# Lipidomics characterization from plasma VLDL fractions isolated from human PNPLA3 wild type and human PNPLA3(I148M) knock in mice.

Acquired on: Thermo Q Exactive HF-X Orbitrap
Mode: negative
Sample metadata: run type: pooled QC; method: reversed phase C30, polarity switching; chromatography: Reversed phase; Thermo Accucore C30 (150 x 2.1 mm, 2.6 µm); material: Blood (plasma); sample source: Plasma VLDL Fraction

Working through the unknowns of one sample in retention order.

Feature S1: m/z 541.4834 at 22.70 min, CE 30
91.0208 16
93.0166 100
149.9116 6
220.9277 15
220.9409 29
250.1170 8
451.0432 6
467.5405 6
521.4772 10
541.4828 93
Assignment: Composition C33H65O5-; not identified further. This ion alone may not settle the call. Some main peaks are unassigned, so the spectrum may be mixed.

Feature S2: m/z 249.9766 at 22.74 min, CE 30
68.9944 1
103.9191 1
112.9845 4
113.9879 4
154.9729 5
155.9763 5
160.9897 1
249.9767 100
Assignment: Likely inorganic or metal-containing ion.

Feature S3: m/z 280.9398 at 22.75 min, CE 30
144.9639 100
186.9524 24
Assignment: Likely inorganic or metal-containing ion.
